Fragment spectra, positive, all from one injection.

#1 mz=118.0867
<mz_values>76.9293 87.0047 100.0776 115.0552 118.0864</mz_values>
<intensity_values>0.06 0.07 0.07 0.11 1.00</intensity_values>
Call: Best ion formula, uncertain: C5H12NO2+. tR 196 s.

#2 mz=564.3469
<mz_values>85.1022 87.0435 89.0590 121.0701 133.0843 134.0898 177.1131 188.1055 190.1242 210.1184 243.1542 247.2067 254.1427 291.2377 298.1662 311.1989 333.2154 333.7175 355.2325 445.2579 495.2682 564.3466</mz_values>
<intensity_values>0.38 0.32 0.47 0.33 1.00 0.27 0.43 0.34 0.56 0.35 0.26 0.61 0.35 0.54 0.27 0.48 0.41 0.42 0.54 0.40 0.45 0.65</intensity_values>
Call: By mass alone: 89.0590 C4H9O2+, 87.0435 C4H7O2+. No confident formula. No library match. tR 372 s.

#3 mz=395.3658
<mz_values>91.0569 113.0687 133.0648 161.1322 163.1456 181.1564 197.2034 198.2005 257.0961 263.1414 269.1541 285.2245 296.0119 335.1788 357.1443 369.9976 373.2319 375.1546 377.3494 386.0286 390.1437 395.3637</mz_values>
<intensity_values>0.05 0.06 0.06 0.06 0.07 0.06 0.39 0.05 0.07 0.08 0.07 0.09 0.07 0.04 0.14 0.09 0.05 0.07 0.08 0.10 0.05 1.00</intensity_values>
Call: Best ion formula, uncertain: C24H47N2O2+. This scan alone may not settle the call. tR 332 s.

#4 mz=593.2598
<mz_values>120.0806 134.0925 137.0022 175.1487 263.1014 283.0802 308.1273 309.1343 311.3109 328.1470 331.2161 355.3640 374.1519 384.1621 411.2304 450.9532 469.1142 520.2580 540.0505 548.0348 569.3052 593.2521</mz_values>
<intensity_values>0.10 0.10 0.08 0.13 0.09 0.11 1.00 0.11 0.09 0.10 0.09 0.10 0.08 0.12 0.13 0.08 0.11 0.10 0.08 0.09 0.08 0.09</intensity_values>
<annotation>"C8H10N+" "" "" "C13H19+" "C13H15N2O4+" "C14H14NNaO4+•" "C19H18NO3+" "" "" "C23H20O2+•" "C23H27N2+" "" "" "" "" "" "" "" "" "" "" ""</annotation>
Call: Best ion formula, uncertain: C34H38N2NaO6+. This scan alone may not settle the call. tR 297 s.

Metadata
Organism or sample type: Homo sapiens
MS platform: maXis impact HD
Study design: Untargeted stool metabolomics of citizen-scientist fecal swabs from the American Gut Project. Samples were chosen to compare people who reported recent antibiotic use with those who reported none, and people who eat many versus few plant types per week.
Extract: 90% ethanol-water
Material: stool (fecal swab)
Method: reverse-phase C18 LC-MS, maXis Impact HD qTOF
Data set: American Gut Phase 1 - Metabolomics
